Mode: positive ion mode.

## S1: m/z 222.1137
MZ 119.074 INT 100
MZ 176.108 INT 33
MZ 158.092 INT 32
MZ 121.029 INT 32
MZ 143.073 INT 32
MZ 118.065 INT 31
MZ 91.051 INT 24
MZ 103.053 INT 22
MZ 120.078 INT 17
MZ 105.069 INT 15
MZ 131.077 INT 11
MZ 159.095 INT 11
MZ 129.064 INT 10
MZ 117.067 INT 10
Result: Losses from the precursor: CH2O2 to 176.108. Fragment formulas: 176.108 C11H14NO+, 121.029 C7H5O2+, 118.065 C8H8N+, 103.053 C8H7+. Tentatively 2-(2-oxopropylamino)-3-phenylpropanoic acid, CC(=O)CNC(Cc1ccccc1)C(=O)O (C12H15NO3, [M+H]+). RT = 45 s.
Possible structures for C12H15NO3 [M+H]+ (probability): 2-(2-oxopropylamino)-3-phenylpropanoic acid, CC(=O)CNC(Cc1ccccc1)C(=O)O (60%); something else (40%)

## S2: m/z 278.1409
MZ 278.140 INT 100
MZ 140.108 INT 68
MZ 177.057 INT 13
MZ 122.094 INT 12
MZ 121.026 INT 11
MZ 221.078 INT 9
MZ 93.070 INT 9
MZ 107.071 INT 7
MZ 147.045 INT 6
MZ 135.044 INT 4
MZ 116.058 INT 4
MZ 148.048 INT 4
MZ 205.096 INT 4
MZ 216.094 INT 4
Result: Ion C15H20NO4+, likely [M+H]+ of C15H19NO4; structure open. A better scan would help confirm this. RT = 82 s.
Possible structures for C15H19NO4 [M+H]+ (probability): Convolidine, COc1cc(C(=O)OC2CC3CCC(C2)N3)ccc1O (22%); something else (78%)

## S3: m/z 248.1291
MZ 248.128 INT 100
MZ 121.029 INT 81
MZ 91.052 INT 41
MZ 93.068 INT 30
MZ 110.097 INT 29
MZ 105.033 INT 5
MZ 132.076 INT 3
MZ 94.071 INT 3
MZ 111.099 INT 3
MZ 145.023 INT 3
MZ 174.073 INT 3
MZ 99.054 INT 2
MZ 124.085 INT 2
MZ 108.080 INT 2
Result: Ion C14H18NO3+, likely [M+H]+ of C14H17NO3; structure open. Class: Benzene and substituted derivatives. A better scan would help confirm this. RT = 96 s.
Possible structures for C14H17NO3 [M+H]+ (probability): [(1S,5R)-8-azabicyclo[3.2.1]octan-3-yl] 4-hydroxybenzoate, O=C(OC1CC2CCC(C1)N2)c1ccc(O)cc1 (in silico) (8%); O=C(OC1CC2CCC(C1)N2)c1cccc(O)c1 (in silico) (5%); something else (87%)

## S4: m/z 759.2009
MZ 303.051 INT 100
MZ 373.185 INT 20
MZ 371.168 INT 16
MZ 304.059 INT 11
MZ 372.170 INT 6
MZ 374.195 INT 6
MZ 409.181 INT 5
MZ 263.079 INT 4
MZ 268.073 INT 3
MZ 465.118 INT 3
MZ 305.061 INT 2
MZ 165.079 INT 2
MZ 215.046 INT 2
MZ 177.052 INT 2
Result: Best ion formula, uncertain: C32H39O21+. RT = 102 s

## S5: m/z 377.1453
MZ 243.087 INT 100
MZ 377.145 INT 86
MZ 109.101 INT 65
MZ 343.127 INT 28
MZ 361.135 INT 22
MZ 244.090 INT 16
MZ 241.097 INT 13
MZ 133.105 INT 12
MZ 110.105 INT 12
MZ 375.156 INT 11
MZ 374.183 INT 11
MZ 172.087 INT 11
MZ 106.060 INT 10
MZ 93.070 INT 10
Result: Tentatively Riboflavin, Cc1cc2nc3c(=O)[nH]c(=O)nc-3n(CC(O)C(O)C(O)CO)c2cc1C (C17H20N4O6, [M+H]+). RT = 108 s.
Possible structures for C17H20N4O6 [M+H]+ (probability): Riboflavin, Cc1cc2nc3c(=O)[nH]c(=O)nc-3n(CC(O)C(O)C(O)CO)c2cc1C (58%); Cc1ccc2c(nc3c(=O)[nH]c(=O)nc-3n2CC(O)C(O)C(O)CO)c1C (12%); something else (30%)

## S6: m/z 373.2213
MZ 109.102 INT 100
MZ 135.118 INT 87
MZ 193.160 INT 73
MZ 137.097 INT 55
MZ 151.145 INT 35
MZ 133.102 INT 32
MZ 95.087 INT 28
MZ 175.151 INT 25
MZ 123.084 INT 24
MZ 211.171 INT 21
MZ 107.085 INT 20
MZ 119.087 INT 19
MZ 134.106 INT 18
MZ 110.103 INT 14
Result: Losses from the precursor: C6H12O6 to 193.160. Ion C19H33O7+, likely [M+H]+ of C19H32O7; structure open. Class: Fatty Acyls. RT = 145 s.
Possible structures for C19H32O7 [M+H]+ (probability): CC1=CC(=O)CC(C)(C)C1CCC(C)OC1OC(CO)C(O)C(O)C1O (12%); something else (88%)

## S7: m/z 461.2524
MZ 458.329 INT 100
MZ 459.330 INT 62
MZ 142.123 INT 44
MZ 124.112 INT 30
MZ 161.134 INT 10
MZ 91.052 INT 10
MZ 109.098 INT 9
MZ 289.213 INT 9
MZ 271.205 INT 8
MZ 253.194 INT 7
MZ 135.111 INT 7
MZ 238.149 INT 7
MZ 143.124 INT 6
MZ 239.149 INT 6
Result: Best ion formula, uncertain: C26H37O7+. Another ion of the same compound would help confirm this. Some main peaks are unassigned, so the spectrum may be mixed. RT = 157 s

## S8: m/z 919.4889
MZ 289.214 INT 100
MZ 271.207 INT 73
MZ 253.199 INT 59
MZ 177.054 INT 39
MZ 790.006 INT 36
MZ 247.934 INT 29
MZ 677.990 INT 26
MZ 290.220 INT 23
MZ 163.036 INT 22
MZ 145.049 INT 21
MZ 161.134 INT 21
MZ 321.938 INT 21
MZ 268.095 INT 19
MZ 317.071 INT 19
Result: Best ion formula, uncertain: C45H75O19+. Class: Steroids and steroid derivatives. RT = 160 s

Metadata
Listed for the study as a whole: Solanum lycopersicum, Capsicum annuum, Solanum umbelliferum
Mass spectrometer: micrOTOF-Q II
Extract: ethyl acetate:methanol:water 2:2:1
Material: fruit
Data set: 3D Nightshades MTQ
